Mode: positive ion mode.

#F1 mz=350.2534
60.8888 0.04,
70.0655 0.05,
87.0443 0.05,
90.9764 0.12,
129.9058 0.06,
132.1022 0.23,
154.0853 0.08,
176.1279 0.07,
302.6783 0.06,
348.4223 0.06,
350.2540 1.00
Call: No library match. No formula scored well. By mass alone: 132.1022 C6H14NO2+, 87.0443 C4H7O2+, 70.0655 C4H8N+. Commonly read as 70.0655 (proline immonium), though other structures fit. RT 3.1 min.

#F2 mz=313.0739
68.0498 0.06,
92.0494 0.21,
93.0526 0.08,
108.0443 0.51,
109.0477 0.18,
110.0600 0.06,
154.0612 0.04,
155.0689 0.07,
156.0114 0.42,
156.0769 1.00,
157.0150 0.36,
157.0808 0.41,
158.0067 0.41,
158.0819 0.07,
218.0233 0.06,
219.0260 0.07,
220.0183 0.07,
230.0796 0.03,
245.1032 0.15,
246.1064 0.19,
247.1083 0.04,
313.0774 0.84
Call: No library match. No formula scored well. By mass alone: 92.0494 C6H6N+, 68.0498 C4H6N+. RT 3.6 min.

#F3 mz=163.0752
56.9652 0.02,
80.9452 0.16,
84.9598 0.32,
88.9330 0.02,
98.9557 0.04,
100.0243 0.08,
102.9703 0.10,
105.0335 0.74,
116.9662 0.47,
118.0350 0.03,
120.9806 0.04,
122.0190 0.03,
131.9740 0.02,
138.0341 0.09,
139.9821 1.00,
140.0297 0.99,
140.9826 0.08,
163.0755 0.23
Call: Best ion formula, uncertain: C10H11O2+. Much of the strong signal is not assigned to this ion. RT 3.7 min.

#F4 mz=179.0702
56.9652 0.18,
58.0657 0.01,
88.0216 0.01,
91.0543 0.02,
97.9913 0.07,
116.0022 0.06,
119.0492 0.05 "C8H7O+",
128.9507 0.01,
133.0647 0.22 "C9H9O+",
134.0125 0.03,
146.9612 0.02,
155.9745 0.05,
161.0597 1.00 "C10H9O2+",
162.0637 0.05
Call: Best ion formula, uncertain: C10H11O3+. This spectrum alone may not be enough to confirm it. RT 3.9 min.
Chance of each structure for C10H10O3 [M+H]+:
4-Methoxycinnamic acid, COc1ccc(C=CC(=O)O)cc1, p=0.26
none of these, p=0.74

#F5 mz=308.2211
68.9265 0.04,
128.1314 0.04,
144.9505 0.06,
211.0178 0.05,
290.2114 0.27 "C18H28NO2+",
308.2200 1.00 "precursor"
Call: Best ion formula, uncertain: C18H30NO3+. RT 4.0 min.
Chance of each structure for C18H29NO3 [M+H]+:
O=C(O)CC1(CN2CC3(CCCCC3)CC2=O)CCCCC1, p=0.28
none of these, p=0.72

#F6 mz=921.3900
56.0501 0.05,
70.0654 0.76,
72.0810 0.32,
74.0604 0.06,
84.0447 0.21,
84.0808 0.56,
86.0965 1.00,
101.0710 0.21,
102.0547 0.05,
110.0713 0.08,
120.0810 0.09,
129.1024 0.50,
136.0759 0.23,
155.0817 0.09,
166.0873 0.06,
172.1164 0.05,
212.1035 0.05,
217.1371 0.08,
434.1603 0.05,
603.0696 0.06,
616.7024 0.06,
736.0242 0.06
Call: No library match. No formula scored well. By mass alone: 136.0759 C8H10NO+, 120.0810 C8H10N+, 102.0547 C4H8NO2+, 101.0710 C4H9N2O+, 86.0965 C5H12N+, 84.0808 C5H10N+, 84.0447 C4H6NO+, 74.0604 C3H8NO+, 72.0810 C4H10N+, 70.0654 C4H8N+, 56.0501 C3H6N+. Commonly read as 136.0759 (tyrosine immonium), 86.0965 (leucine or isoleucine immonium), 84.0808 (lysine or pipecolate immonium), though other structures fit. RT 4.0 min.

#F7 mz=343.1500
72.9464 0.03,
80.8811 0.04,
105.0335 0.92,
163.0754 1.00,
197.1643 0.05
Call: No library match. Formula candidates: C15H23N2O7+ 0.38. RT 4.0 min.

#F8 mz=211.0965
77.9845 0.03,
80.9480 0.18,
81.0701 0.04,
88.0187 0.03,
88.9529 0.04,
105.0335 0.57 "C7H5O+",
149.0598 1.00 "C9H9O2+"
Call: Tentatively 2-(2-Hydroxyethoxy)ethyl benzoate, O=C(OCCOCCO)c1ccccc1 or a related isomer (C11H14O4, [M+H]+). RT 4.1 min.
Chance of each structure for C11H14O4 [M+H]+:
2-(2-Hydroxyethoxy)ethyl benzoate, O=C(OCCOCCO)c1ccccc1, p=0.49
none of these, p=0.51

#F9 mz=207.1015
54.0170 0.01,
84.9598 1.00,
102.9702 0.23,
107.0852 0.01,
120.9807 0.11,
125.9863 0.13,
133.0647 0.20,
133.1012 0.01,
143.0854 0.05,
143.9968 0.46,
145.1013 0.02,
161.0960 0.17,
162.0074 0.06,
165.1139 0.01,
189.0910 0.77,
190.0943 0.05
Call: Reads as calcium adduct ion (CaC6H19N2O3+). RT 4.2 min.

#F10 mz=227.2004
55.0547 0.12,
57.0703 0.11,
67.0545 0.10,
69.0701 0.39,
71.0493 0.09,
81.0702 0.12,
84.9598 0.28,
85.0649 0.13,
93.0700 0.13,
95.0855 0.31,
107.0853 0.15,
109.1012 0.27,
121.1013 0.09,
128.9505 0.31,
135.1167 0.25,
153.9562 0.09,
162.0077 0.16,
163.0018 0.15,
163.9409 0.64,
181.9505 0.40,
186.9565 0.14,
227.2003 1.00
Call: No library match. No formula scored well. By mass alone: 109.1012 C8H13+, 95.0855 C7H11+, 81.0702 C6H9+, 69.0701 C5H9+, 67.0545 C5H7+, 57.0703 C4H9+, 55.0547 C4H7+. RT 4.2 min.

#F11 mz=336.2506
51.9144 0.04,
67.9916 0.04,
74.0263 0.04,
103.9881 0.04,
208.1305 0.45 "C10H19NNaO2+",
295.3045 0.05,
336.2505 1.00 "precursor"
Call: Tentatively N-palmitoylglycine, CCCCCCCCCCCCCCCC(=O)NCC(=O)O or a related isomer (C18H35NO3, [M+Na]+). RT 4.5 min.
Chance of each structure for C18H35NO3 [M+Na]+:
N-palmitoylglycine, CCCCCCCCCCCCCCCC(=O)NCC(=O)O, p=0.61
9-(nonanoylamino)nonanoic Acid, CCCCCCCCC(=O)NCCCCCCCCC(=O)O, p=0.06
GABA-C14:0, CCCCCCCCCCCCCC(=O)NCCCC(=O)O, p=0.04
none of these, p=0.29

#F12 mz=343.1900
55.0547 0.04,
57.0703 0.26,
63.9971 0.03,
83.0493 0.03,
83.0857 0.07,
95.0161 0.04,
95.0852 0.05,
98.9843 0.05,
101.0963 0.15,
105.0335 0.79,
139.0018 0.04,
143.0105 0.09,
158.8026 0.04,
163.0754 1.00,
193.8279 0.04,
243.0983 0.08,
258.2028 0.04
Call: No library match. Formula candidates: C21H27O4+ 0.87. Under C21H27O4+: peaks explained: 163.0754 C10H11O2+, 105.0335 C7H5O+, 101.0963 C6H13O+, 95.0852 C7H11+, 83.0857 C6H11+, 57.0703 C4H9+, 55.0547 C4H7+. RT 4.7 min.

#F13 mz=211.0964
57.0703 0.06 "C4H9+",
80.9480 0.18,
81.0700 0.07 "C6H9+",
88.9523 0.11,
95.0855 0.06 "C7H11+",
105.0335 0.62 "C7H5O+",
109.1008 0.05 "C8H13+",
118.0826 0.05,
149.0597 1.00 "C9H9O2+",
167.0827 0.05,
188.8723 0.04,
197.8954 0.05
Call: Tentatively 2-(2-Hydroxyethoxy)ethyl benzoate, O=C(OCCOCCO)c1ccccc1 or a related isomer (C11H14O4, [M+H]+). RT 5.2 min.
Chance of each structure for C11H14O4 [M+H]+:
2-(2-Hydroxyethoxy)ethyl benzoate, O=C(OCCOCCO)c1ccccc1, p=0.48
none of these, p=0.52

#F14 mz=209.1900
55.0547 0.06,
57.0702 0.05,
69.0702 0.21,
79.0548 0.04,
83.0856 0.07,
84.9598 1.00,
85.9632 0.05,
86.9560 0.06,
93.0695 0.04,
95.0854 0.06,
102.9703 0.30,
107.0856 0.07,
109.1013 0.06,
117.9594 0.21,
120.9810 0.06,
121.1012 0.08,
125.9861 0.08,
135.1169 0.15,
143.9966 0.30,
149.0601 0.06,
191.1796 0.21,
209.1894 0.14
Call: Best ion formula, uncertain: C14H25O+. Much of the strong signal is not assigned to this ion. RT 5.4 min.

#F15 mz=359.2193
85.9866 0.03,
105.0335 0.18 "C7H5O+",
163.0757 0.38 "C10H11O2+",
341.2100 0.08 "C20H30NaO3+",
359.2193 1.00 "precursor"
Call: Best ion formula, uncertain: C20H32NaO4+. This scan alone may not settle the call. RT 5.7 min.

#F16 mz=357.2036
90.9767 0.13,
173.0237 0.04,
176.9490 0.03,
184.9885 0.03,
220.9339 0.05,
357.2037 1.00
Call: Best ion formula, uncertain: C20H30NaO4+. RT 5.9 min.

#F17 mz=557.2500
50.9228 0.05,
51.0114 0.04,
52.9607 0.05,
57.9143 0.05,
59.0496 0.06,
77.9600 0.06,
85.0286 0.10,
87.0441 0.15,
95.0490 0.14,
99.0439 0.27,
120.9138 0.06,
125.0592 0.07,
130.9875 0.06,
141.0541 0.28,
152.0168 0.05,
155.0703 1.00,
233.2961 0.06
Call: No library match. No formula scored well. By mass alone: 87.0441 C4H7O2+, 85.0286 C4H5O2+, 59.0496 C3H7O+. RT 6.0 min.

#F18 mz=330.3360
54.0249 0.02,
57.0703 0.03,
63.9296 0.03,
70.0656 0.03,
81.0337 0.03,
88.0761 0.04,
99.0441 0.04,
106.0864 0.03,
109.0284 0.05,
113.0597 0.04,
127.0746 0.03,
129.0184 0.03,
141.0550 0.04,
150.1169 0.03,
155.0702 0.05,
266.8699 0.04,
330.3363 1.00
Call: Best ion formula, uncertain: C20H44NO2+. RT 6.1 min.

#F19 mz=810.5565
57.0704 0.12 "C4H9+",
71.0858 0.31 "C5H11+",
85.1013 0.22 "C6H13+",
87.0441 0.33 "C4H7O2+",
89.0597 1.00 "C4H9O2+",
117.0911 0.02,
119.0489 0.02,
121.0647 0.12 "C8H9O+",
131.0701 0.11 "C6H11O3+",
133.0859 0.60 "C6H13O3+",
147.0805 0.09 "C10H11O+",
149.0962 0.06 "C10H13O+",
163.1116 0.04,
165.0910 0.05 "C10H13O2+",
175.0965 0.05 "C8H15O4+",
177.1124 0.18 "C8H17O4+",
191.1067 0.02,
247.2059 0.21 "C17H27O+",
273.2199 0.02,
291.2314 0.20 "C19H31O2+",
335.2578 0.04,
447.3464 0.04
Call: Tentatively CCCCCCCCCc1ccc(OCCOCCOCCOCCOCCOCCOCCOCCOCCOCCOCCOCCOCCO)cc1 or a related isomer (C41H76O14, [M+NH4]+). RT 6.7 min.
Chance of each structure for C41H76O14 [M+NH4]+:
CCCCCCCCCc1ccc(OCCOCCOCCOCCOCCOCCOCCOCCOCCOCCOCCOCCOCCO)cc1, p=0.23
CCCCCCC(C)(C)c1ccc(OCCOCCOCCOCCOCCOCCOCCOCCOCCOCCOCCOCCOCCO)cc1, p=0.05
CCC(C)CCC(CC)c1ccc(OCCOCCOCCOCCOCCOCCOCCOCCOCCOCCOCCOCCOCCO)cc1, p=0.05
CCCCCC(C)(CC)c1ccc(OCCOCCOCCOCCOCCOCCOCCOCCOCCOCCOCCOCCOCCO)cc1, p=0.03
none of these, p=0.64

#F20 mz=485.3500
57.0704 0.18 "C4H9+",
66.0774 0.03,
69.9840 0.04,
71.0857 0.40 "C5H11+",
85.1012 0.30 "C6H13+",
89.0598 1.00,
121.0649 0.51 "C8H9O+",
133.0857 0.47,
147.0807 0.14 "C10H11O+",
165.0911 0.29 "C10H13O2+",
177.1129 0.08,
239.8737 0.04,
247.2056 0.08 "C17H27O+",
291.2318 0.25 "C19H31O2+",
359.2068 0.05 "C18H31O7+",
468.1812 0.04
Call: Tentatively CCCCCCCCCc1ccc(OCCOCCOCCOCCOCCOCCO)cc1 or a related isomer (C27H48O7, [M+H]+). RT 6.7 min.
Chance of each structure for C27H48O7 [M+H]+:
CCCCCCCCCc1ccc(OCCOCCOCCOCCOCCOCCO)cc1, p=0.32
CCCCCCC(C)(C)c1ccc(OCCOCCOCCOCCOCCOCCO)cc1, p=0.12
CCC(C)CCC(CC)c1ccc(OCCOCCOCCOCCOCCOCCO)cc1, p=0.04
none of these, p=0.52

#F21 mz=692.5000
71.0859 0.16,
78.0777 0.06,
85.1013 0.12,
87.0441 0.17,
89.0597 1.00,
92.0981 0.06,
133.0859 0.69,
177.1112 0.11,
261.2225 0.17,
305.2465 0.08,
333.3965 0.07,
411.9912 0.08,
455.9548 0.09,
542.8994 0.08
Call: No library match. No formula scored well. By mass alone: 89.0597 C4H9O2+, 87.0441 C4H7O2+, 85.1013 C6H13+, 71.0859 C5H11+. Commonly read as 89.0597 (polyethylene glycol unit), though other structures fit. RT 6.9 min.

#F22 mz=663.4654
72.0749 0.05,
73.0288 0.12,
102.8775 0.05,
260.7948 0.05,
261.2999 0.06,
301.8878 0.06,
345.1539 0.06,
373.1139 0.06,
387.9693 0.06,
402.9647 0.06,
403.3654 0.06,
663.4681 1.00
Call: Composition C33H68NaO11+; not identified further. This ion alone may not settle the call. RT 7.3 min.

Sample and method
Source: Homo sapiens
Instrument: Q Exactive
Study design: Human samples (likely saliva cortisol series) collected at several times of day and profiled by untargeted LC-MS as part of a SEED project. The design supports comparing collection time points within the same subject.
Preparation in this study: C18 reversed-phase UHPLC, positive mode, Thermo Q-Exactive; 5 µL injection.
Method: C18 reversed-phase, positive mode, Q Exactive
Time: waking
Project: SEED - - part 1 Jan 2018
Repository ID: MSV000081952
